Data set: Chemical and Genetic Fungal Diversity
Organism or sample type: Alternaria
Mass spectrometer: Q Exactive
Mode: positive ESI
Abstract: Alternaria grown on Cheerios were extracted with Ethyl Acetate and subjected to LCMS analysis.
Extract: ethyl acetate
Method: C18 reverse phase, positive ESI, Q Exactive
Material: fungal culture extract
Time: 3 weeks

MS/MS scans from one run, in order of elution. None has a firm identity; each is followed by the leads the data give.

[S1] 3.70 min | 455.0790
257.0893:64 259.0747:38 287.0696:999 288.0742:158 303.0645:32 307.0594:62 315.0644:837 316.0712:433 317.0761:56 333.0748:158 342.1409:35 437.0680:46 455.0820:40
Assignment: No confident match or formula.

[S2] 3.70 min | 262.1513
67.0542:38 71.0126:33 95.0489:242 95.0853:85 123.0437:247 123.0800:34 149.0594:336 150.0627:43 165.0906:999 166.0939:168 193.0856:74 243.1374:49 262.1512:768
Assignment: Ion formula probably C16H21O3+. What was isolated is the M+1 isotope of that ion. Confidence 0.70.

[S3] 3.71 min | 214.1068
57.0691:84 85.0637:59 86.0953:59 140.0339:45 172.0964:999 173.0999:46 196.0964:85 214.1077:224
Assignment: Ion C10H16NO4+, likely [M+H]+ of C10H15NO4; structure open. Confidence 0.71.
Fragment ions: 214.1077: C10H16NO4+ precursor; 196.0964: C10H14NO3+; 172.0964: C8H14NO3+; 140.0339: C6H6NO3+; 86.0953: C5H12N+; 85.0637: C5H9O+; 57.0691: C4H9+

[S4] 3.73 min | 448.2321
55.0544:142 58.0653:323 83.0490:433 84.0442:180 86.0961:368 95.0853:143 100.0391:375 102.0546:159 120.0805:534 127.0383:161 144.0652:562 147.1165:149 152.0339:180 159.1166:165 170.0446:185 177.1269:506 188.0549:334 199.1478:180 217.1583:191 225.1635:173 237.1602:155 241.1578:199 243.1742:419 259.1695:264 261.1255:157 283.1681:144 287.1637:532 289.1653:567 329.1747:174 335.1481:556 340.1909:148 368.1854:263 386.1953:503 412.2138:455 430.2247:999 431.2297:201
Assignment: Ion formula probably C24H34NO7+. Confidence 0.60.
Fragment ions: 386.1953: C22H28NO5+; 368.1854: C22H26NO4+; 340.1909: C21H26NO3+; 335.1481: C18H23O6+; 329.1747: C20H25O4+; 287.1637: C18H23O3+; 283.1681: C19H23O2+; 259.1695: C17H23O2+; 243.1742: C17H23O+; 241.1578: C17H21O+; 225.1635: C17H21+; 217.1583: C15H21O+; 199.1478: C15H19+; 188.0549: C7H10NO5+; 177.1269: C12H17O+; 170.0446: C7H8NO4+; 159.1166: C12H15+; 152.0339: C7H6NO3+; 147.1165: C11H15+; 144.0652: C6H10NO3+; 127.0383: C6H7O3+; 120.0805: C8H10N+; 102.0546: C4H8NO2+; 100.0391: C4H6NO2+; 95.0853: C7H11+; 86.0961: C5H12N+; 84.0442: C4H6NO+; 83.0490: C5H7O+; 58.0653: C3H8N+; 55.0544: C4H7+

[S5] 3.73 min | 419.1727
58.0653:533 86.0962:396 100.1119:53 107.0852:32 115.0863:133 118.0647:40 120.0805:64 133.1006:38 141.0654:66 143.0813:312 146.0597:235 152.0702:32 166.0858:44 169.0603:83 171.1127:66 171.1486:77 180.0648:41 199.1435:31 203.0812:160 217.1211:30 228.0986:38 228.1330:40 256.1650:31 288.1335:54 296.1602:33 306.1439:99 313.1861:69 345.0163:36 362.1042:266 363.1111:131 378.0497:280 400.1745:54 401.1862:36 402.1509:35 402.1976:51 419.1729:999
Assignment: Losses from the precursor: C4H8 to 363.1111. By mass alone: 171.1486 C9H19N2O+, 171.1127 C8H15N2O2+, 169.0603 C7H9N2O3+, 152.0702 C8H10NO2+, 143.0813 C6H11N2O2+, 141.0654 C6H9N2O2+, 133.1006 C10H13+, 120.0805 C8H10N+, 118.0647 C8H8N+, 115.0863 C5H11N2O+, 107.0852 C8H11+, 100.1119 C6H14N+, 86.0962 C5H12N+, 58.0653 C3H8N+. Possible markers: 86.0962 (leucine or isoleucine immonium).

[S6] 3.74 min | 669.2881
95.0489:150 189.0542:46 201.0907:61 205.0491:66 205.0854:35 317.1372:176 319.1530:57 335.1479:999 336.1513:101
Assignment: Ion formula probably C36H45O12+. Confidence 0.64.
Fragment ions: 335.1479: C18H23O6+; 319.1530: C18H23O5+; 317.1372: C18H21O5+; 205.0491: C11H9O4+; 201.0907: C13H13O2+; 189.0542: C11H9O3+; 95.0489: C6H7O+

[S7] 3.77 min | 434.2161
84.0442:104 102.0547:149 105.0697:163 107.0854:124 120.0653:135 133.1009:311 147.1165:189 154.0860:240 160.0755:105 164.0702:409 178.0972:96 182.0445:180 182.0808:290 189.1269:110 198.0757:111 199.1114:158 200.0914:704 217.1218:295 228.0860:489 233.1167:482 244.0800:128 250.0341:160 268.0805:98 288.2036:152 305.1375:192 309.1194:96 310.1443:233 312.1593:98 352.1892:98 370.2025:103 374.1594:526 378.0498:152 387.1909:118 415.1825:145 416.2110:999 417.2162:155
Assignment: By mass alone: 154.0860 C8H12NO2+, 147.1165 C11H15+, 133.1009 C10H13+, 120.0653 C4H10NO3+, 107.0854 C8H11+, 105.0697 C8H9+, 102.0547 C4H8NO2+, 84.0442 C4H6NO+.

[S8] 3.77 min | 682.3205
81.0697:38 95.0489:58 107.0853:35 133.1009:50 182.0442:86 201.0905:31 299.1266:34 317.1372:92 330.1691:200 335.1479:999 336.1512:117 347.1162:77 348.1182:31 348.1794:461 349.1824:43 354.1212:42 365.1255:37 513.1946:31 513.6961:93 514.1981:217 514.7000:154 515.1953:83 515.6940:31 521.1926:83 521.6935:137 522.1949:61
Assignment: By mass alone: 133.1009 C10H13+, 95.0489 C6H7O+.
